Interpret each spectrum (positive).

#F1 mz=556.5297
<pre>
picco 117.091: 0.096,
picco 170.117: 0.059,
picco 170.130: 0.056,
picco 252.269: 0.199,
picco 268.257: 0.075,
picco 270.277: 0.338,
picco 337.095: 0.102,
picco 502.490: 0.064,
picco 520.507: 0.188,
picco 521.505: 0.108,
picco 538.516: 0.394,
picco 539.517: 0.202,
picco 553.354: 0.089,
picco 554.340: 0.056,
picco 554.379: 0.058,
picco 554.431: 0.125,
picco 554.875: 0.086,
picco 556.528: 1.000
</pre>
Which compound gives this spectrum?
Tentatively the lipid Cer 34:0;O3 (C34H69NO4, [M+H]+). Elutes at 9.3 min.

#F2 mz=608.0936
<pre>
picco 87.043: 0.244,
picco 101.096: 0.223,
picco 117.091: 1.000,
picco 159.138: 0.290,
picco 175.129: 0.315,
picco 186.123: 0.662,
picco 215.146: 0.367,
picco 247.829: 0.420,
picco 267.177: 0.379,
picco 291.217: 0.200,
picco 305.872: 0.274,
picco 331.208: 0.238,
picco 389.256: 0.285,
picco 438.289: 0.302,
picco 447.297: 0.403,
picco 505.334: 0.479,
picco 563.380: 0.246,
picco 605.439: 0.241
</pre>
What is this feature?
By mass alone: 159.138 C9H19O2+, 101.096 C6H13O+, 87.043 C4H7O2+. Elutes at 9.3 min.

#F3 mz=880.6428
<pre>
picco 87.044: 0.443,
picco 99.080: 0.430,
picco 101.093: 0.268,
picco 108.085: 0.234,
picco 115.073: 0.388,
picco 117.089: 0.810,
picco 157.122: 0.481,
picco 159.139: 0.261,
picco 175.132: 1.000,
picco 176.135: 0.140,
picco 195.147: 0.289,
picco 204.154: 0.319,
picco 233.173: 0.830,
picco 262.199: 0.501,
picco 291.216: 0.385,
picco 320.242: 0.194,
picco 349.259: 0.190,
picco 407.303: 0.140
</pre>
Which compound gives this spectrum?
By mass alone: 157.122 C9H17O2+, 99.080 C6H11O+, 87.044 C4H7O2+. Elutes at 9.3 min.

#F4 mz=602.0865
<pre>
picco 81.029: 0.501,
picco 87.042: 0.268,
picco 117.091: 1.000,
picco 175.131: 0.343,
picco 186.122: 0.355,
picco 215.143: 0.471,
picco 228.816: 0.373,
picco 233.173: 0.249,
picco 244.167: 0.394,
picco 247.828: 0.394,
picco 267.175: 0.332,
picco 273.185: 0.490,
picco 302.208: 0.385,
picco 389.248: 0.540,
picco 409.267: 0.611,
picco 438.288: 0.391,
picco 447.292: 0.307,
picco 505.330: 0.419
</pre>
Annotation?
By mass alone: 117.091 C6H13O2+. Elutes at 9.3 min.

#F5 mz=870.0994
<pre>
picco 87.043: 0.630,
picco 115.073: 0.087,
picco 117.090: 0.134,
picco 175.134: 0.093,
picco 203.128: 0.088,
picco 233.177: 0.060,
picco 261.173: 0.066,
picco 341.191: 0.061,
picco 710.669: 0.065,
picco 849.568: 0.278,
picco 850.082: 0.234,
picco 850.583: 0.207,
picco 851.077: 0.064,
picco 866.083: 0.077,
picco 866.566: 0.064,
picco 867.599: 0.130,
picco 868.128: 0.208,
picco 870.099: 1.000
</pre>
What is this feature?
Not annotated. Elutes at 9.4 min.

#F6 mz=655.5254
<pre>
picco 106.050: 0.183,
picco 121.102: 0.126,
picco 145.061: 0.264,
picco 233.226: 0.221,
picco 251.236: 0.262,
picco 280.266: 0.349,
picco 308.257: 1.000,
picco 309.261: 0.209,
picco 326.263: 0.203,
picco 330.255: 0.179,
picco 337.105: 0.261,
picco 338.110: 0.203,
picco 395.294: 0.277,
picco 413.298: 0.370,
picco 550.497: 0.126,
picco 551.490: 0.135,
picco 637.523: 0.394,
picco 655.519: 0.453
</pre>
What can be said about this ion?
Ion C37H71N2O7+, likely [M+H]+ of C37H70N2O7; structure open. Elutes at 9.4 min.

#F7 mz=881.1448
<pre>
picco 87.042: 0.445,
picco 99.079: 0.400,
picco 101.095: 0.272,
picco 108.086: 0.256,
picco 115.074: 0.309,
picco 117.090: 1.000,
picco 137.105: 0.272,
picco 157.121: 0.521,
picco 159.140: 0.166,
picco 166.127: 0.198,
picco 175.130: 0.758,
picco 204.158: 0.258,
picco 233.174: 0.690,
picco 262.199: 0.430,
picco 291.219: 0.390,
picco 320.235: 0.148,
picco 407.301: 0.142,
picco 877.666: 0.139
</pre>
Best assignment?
By mass alone: 157.121 C9H17O2+, 117.090 C6H13O2+. Elutes at 9.4 min.

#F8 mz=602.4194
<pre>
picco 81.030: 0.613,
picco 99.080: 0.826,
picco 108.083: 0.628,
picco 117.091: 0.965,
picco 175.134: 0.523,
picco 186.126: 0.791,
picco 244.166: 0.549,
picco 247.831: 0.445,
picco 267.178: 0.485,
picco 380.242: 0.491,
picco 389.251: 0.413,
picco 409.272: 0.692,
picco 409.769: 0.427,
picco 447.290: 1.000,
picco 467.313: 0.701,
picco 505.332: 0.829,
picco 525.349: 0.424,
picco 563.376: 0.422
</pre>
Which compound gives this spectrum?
By mass alone: 117.091 C6H13O2+. Elutes at 9.4 min.

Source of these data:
Organism: Homo sapiens
Mass spectrometer: maXis
Preparation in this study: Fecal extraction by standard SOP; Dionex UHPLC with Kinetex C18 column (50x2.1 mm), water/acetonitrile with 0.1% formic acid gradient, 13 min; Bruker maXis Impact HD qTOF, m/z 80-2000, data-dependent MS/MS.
Run details: material: feces
Project: Danone fermentation study
Tags: fecal, fermentation, fermented foods
